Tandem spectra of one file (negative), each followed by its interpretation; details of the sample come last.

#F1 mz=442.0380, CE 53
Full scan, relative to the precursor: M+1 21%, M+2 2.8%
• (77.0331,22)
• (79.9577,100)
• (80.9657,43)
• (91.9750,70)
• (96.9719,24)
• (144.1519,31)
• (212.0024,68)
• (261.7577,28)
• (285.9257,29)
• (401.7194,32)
Reads as inorganic or metal-containing ion. Estimated probability 0.80. It comes off at 4.6 min.

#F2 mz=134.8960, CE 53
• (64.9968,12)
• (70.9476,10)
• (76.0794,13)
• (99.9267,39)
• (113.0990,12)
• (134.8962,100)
Reads as inorganic or metal-containing ion. This scan alone may not settle the call. Estimated probability 0.78. It comes off at 4.5 min.

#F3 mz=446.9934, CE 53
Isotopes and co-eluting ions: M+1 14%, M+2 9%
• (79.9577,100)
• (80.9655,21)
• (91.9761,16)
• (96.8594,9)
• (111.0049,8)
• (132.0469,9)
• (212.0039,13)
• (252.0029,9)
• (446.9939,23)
Reads as inorganic or metal-containing ion. Estimated probability 0.80. It comes off at 4.5 min.

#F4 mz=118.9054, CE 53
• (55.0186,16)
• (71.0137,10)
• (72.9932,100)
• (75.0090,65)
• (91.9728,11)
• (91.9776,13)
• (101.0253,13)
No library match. No confident formula. The spectrum may be mixed. It comes off at 4.5 min.

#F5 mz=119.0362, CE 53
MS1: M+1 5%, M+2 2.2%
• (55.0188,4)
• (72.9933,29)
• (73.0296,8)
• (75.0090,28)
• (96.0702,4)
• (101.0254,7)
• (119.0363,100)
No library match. No confident formula. Precursor loses H2O to 101.0254. It comes off at 4.6 min.

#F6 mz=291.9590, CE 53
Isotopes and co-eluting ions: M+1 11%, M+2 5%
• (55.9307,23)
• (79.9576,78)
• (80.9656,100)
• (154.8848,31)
Reads as inorganic or metal-containing ion. This scan alone may not settle the call. Estimated probability 0.78. It comes off at 4.6 min.

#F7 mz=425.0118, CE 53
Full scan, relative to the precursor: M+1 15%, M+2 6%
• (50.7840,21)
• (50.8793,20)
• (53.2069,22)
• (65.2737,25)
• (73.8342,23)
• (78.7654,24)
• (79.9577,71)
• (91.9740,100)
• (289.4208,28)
Reads as inorganic or metal-containing ion. This scan alone may not settle the call. Estimated probability 0.78. It comes off at 4.6 min.

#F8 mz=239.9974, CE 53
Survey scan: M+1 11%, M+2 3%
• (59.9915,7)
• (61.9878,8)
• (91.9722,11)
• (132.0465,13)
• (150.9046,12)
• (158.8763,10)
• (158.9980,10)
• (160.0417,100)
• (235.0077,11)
Tentative composition C9H6NO5S-. This scan alone may not settle the call. Estimated probability 0.73. It comes off at 4.5 min.
Annotated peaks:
- 59.9915 CH2NS-
- 132.0465 C8H6NO-
- 160.0417 C9H6NO2-

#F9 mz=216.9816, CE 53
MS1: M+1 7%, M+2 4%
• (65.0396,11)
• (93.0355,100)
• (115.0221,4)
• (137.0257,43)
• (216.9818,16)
Tentative composition C7H5O6S-. Likely class: Organic sulfuric acids and derivatives. Estimated probability 0.80. It comes off at 4.5 min.
Possible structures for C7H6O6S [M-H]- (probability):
- 4-Hydroxybenzoic acid sulfate, O=C(O)c1ccc(OS(=O)(=O)O)cc1, p=0.11
- 3-Hydroxybenzoic acid sulfate, O=C(O)c1cccc(OS(=O)(=O)O)c1, p=0.10
- none of these, p=0.79
Annotated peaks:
- 65.0396 C5H5-
- 93.0355 C6H5O-
- 137.0257 C7H5O3-
- 216.9818 C7H5O6S- precursor

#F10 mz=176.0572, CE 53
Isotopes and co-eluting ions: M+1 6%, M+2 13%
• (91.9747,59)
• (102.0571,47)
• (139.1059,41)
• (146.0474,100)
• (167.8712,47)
Tentative composition C7H6N5O-. This scan alone may not settle the call. Much of the strong signal is not assigned to this ion. It comes off at 4.5 min.

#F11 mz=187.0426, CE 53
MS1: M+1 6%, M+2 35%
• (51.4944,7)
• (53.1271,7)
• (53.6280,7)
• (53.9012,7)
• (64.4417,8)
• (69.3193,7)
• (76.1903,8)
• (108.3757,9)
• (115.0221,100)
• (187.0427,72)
Tentative composition C8H11O3S-. This scan alone may not settle the call. Estimated probability 0.72. It comes off at 4.5 min.
Annotated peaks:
- 115.0221 C5H7OS-
- 187.0427 C8H11O3S- precursor

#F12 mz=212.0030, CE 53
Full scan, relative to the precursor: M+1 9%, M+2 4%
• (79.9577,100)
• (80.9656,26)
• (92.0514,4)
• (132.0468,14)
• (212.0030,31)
Reads as inorganic or metal-containing ion. Estimated probability 0.80. It comes off at 4.6 min.

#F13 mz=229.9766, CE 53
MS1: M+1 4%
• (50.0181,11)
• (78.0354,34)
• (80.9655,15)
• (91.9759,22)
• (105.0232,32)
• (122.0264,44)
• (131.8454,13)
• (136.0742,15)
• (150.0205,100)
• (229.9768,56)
Tentative composition C7H4NO6S-. Estimated probability 0.79. It comes off at 4.6 min.
Possible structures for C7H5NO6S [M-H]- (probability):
- O=S(=O)(O)Oc1ccc2oc(O)nc2c1 (in silico), p=0.07
- O=c1[nH]c2ccc(OS(=O)(=O)O)cc2o1 (in silico), p=0.05
- none of these, p=0.88
Annotated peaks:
- 78.0354 C5H4N-
- 150.0205 C7H4NO3-
- 229.9768 C7H4NO6S- precursor

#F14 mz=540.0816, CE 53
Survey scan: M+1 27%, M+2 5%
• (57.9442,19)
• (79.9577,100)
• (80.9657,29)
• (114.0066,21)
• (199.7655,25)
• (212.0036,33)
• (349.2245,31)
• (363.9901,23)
Reads as inorganic or metal-containing ion. This scan alone may not settle the call. Estimated probability 0.78. It comes off at 4.5 min.

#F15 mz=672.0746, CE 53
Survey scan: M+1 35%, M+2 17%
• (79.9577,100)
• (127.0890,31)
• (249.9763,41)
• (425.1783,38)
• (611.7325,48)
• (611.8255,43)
Reads as inorganic or metal-containing ion. Estimated probability 0.65. It comes off at 4.6 min.

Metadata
Species: Rattus norvegicus
Instrument: Thermo Q Exactive Orbitrap
Health: control (group housed)
Treatment: vehicle (saline)
Time: 3 weeks treatment
Material: serum
Sample: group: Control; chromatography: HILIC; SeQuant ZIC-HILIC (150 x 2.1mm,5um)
Project: Potential serum metabolite markers and predictive features of depressive-like behavior and effective fluoxetine treatment in chronically socially isolated rats
